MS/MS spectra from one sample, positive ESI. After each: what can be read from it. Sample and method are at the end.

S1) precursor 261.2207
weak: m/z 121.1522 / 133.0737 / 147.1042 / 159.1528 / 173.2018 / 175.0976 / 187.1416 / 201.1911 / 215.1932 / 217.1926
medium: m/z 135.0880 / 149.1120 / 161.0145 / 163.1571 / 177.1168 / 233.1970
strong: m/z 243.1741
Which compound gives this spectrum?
Ion formula C18H29O+; adduct and structure open. A better scan would help confirm this. Some main peaks are unassigned, so the spectrum may be mixed. It comes off at 9.0 min.

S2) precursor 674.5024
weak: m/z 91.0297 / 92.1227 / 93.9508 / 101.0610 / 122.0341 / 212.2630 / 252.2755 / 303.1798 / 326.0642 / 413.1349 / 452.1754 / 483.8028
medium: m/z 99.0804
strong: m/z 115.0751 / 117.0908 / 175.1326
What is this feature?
Tentatively PPG (11), CC(O)COC(C)COC(C)COC(C)COC(C)COC(C)COC(C)COC(C)COC(C)COC(C)COC(C)CO (C33H68O12, [M+NH4]+). It comes off at 9.2 min.
Candidates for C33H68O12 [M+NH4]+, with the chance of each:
- 0.68 PPG (11), CC(O)COC(C)COC(C)COC(C)COC(C)COC(C)COC(C)COC(C)COC(C)COC(C)COC(C)CO
- 0.32 none of these
Fragment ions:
- 175.1326 = C9H19O3+
- 117.0908 = C6H13O2+
- 115.0751 = C6H11O2+
- 99.0804 = C6H11O+

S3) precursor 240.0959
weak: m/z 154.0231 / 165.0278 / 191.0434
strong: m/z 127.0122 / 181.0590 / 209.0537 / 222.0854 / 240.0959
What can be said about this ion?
Precursor loses H2O to 222.0854, CH5N to 209.0537. It comes off at 9.6 min.

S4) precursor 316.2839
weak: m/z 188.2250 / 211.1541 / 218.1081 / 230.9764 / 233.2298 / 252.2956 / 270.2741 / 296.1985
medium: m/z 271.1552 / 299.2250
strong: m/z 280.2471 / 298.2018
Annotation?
Ion formula probably C18H38NO3+. A better scan would help confirm this. It comes off at 9.1 min.

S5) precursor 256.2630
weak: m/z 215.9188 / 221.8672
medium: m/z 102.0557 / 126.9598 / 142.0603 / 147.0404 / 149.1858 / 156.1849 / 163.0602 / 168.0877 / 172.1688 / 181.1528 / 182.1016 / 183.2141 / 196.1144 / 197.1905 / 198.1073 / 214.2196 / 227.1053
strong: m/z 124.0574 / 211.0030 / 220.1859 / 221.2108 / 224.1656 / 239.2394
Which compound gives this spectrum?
Ion formula probably C16H34NO+. It comes off at 9.5 min.

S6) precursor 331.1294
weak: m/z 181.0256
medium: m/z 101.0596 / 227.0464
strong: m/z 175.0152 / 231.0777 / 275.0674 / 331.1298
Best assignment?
Ion formula probably C15H24O6P+. It comes off at 9.1 min.
Candidates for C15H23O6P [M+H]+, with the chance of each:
- 0.15 CCCCOP(=O)(OCC1(CO)COC1)Oc1ccccc1 (in silico)
- 0.85 none of these
Fragment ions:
- 331.1298 = C15H24O6P+ precursor
- 275.0674 = C11H16O6P+ (loss of C4H8)
- 231.0777 = C10H16O4P+
- 227.0464 = C10H12O4P+
- 175.0152 = C6H8O4P+
- 101.0596 = C5H9O2+

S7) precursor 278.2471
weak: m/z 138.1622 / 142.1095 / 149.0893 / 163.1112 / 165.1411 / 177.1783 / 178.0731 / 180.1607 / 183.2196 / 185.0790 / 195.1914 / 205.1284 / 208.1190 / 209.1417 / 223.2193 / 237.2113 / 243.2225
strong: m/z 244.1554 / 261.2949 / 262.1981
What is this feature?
Ion formula C18H32NO+; adduct and structure open. A better scan would help confirm this. Some main peaks are unassigned, so the spectrum may be mixed. It comes off at 9.2 min.

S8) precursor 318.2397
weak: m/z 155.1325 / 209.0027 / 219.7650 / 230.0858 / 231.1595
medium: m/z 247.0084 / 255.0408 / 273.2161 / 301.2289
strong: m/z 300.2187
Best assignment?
Ion formula probably C18H33NNaO2+. This ion alone may not settle the call. It comes off at 9.4 min.

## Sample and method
Organism: Mus musculus
MS platform: LTQ Orbitrap Velos
Preparation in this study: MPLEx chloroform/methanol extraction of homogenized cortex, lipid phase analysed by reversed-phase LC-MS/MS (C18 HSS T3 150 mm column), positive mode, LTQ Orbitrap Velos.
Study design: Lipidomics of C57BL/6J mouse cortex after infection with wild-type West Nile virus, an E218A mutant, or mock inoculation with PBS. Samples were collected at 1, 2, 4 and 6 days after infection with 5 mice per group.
Material: brain cortex
Treatment: mock (PBS)
Extract: MPLEx chloroform/methanol, lipid phase
Method: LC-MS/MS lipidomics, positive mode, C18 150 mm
Time: 1 days
Strain: C57BL/6J
Data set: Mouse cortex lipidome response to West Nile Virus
